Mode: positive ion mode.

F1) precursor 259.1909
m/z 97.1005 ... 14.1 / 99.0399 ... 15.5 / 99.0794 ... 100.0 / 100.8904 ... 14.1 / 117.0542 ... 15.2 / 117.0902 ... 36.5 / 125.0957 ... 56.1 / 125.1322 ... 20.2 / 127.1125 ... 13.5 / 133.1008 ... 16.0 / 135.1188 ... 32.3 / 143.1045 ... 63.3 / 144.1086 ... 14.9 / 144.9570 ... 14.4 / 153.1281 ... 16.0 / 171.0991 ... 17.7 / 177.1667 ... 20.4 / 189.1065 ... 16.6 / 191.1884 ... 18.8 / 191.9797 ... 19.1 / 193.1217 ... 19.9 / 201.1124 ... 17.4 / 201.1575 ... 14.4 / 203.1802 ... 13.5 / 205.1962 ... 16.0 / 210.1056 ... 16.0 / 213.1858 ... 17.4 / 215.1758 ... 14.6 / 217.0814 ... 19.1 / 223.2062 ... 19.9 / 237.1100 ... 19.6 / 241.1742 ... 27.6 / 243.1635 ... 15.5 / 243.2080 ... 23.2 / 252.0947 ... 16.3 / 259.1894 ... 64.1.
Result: Ion C14H27O4+, likely [M+H]+ of C14H26O4; structure open. Some main peaks are unassigned, so the spectrum may be mixed. tR 5.8 min.

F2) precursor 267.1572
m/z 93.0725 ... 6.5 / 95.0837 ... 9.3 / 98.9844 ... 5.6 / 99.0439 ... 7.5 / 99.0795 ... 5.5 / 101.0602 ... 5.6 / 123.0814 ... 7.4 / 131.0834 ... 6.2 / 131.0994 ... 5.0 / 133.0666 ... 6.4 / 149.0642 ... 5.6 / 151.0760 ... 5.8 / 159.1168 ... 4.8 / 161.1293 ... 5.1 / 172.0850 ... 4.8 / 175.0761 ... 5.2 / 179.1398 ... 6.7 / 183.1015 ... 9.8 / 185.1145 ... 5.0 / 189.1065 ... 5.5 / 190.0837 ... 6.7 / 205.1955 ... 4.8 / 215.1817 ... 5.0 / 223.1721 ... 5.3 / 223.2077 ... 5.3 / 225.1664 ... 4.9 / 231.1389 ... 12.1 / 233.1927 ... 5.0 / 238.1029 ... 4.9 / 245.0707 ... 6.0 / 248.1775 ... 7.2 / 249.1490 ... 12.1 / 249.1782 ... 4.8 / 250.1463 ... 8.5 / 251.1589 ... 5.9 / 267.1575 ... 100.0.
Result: Best ion formula, uncertain: C15H23O4+. This spectrum alone may not be enough to confirm it. tR 5.8 min.

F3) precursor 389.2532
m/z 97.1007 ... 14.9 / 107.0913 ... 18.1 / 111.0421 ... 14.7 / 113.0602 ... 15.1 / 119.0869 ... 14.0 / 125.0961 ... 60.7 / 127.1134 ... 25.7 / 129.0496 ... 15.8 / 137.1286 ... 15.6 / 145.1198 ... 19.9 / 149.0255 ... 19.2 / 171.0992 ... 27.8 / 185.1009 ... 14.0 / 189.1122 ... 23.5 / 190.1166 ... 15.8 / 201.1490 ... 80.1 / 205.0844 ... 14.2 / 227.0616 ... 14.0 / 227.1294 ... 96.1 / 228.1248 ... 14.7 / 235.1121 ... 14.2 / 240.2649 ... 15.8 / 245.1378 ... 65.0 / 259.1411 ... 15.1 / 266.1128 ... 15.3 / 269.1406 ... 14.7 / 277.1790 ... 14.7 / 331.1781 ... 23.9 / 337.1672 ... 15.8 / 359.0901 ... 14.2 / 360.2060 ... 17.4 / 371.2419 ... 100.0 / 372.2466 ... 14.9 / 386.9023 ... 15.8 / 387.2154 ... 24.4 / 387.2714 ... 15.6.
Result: Best ion formula, uncertain: C20H37O7+. tR 5.8 min.

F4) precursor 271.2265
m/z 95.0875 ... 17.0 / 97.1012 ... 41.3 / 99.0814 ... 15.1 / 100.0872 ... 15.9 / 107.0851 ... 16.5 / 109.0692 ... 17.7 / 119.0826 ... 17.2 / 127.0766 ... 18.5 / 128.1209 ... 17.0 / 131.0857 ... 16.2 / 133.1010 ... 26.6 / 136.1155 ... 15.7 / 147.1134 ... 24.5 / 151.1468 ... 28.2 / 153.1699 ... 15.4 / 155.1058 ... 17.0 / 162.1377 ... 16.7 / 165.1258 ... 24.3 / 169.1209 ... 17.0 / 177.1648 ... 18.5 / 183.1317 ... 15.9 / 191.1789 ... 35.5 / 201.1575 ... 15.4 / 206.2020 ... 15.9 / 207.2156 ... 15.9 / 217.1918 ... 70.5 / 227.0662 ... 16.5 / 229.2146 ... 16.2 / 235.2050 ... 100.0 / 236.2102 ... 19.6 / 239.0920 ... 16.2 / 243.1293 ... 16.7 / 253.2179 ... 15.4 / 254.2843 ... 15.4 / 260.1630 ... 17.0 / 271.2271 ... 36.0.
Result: Ion formula C16H31O3+; adduct and structure open. tR 5.8 min.

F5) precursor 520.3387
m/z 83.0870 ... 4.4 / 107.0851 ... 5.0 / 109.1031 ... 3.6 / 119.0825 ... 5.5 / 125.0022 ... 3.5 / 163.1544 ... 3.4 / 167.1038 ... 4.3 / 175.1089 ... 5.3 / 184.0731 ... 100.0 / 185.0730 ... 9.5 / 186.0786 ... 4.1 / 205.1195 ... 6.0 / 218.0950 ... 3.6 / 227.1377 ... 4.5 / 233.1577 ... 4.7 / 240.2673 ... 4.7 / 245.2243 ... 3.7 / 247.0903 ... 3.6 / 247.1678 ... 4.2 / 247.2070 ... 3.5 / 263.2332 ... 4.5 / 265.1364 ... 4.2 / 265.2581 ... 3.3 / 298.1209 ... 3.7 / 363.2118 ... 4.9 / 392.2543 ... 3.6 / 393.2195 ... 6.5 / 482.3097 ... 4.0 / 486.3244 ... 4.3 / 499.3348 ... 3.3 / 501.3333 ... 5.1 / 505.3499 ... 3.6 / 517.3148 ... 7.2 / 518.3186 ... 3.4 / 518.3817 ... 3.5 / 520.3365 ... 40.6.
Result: A weak lead: LPC 18:2, C26H50NO7P, [M+H]+. Estimated probability 0.57. tR 5.9 min.
Peak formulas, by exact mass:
107.0851 C8H11+
184.0731 C5H15NO4P+
240.2673 C16H34N+
247.1678 C16H23O2+
520.3365 precursor

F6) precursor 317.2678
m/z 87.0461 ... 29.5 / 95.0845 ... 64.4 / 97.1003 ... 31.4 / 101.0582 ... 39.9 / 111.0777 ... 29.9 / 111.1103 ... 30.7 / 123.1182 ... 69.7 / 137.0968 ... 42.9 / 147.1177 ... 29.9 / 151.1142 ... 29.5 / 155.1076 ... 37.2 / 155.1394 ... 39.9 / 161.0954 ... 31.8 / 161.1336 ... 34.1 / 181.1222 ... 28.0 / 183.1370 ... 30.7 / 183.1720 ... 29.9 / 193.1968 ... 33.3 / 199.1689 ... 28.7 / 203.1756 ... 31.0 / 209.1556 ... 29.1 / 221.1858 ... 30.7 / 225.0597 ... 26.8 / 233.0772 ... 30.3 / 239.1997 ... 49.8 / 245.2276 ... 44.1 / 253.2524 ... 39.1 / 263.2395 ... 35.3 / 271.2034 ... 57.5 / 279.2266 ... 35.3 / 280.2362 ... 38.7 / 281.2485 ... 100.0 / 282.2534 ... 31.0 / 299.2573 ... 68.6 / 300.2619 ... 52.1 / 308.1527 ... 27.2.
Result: Best ion formula, uncertain: C18H37O4+. tR 5.9 min.

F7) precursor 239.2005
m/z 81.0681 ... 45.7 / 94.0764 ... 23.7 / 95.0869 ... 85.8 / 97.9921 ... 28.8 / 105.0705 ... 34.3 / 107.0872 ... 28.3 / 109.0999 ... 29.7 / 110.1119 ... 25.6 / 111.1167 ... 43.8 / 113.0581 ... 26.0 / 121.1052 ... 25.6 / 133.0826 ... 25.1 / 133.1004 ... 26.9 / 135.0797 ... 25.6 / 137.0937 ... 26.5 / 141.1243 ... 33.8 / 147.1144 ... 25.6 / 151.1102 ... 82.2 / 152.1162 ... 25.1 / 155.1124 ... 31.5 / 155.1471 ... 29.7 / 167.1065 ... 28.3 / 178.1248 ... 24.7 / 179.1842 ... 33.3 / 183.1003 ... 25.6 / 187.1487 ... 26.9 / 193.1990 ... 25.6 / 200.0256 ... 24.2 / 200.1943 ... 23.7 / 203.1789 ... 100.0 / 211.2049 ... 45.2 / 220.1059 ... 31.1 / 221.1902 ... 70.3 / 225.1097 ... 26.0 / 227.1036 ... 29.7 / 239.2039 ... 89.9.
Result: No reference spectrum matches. No formula scored well. Losses from the precursor: H2O to 221.1902, CO to 211.2049, 2 H2O to 203.1789. Small ions: 111.1167 C8H15+. tR 5.9 min.

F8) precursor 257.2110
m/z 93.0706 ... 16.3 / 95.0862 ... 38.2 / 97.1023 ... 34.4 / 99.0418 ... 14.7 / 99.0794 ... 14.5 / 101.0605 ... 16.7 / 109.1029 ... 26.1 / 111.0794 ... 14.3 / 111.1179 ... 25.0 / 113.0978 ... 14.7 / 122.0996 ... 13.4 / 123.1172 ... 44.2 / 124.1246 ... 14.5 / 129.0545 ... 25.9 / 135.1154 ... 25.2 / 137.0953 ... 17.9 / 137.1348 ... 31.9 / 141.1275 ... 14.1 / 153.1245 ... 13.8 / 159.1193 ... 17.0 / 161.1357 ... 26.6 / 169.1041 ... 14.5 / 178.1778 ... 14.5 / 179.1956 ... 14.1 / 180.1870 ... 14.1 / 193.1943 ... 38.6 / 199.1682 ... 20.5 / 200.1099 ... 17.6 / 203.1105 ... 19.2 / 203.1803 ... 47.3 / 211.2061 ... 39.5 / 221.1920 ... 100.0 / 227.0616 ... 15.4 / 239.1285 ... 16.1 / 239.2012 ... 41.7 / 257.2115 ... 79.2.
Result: Ion formula C15H29O3+; adduct and structure open. Estimated probability 0.98. tR 6.0 min.
Peak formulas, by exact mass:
93.0706 C7H9+
95.0862 C7H11+
97.1023 C7H13+
99.0794 C6H11O+
101.0605 C5H9O2+
111.0794 C7H11O+
111.1179 C8H15+
123.1172 C9H15+
129.0545 C6H9O3+
137.0953 C9H13O+
141.1275 C9H17O+
193.1943 C14H25+ (CH2O2 + H2O lost)
199.1682 C12H23O2+ (C3H6O lost)
203.1803 C15H23+ (3 H2O lost)
211.2061 C14H27O+ (CH2O2 lost)
239.2012 C15H27O2+ (H2O lost)
257.2115 precursor

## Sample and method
Sample origin: Homo sapiens
MS platform: maXis
Material: house floor surface swab
Title: Amazon urbanization skin and environmental samples
Tags: Amazon, skin, environment, urbanization
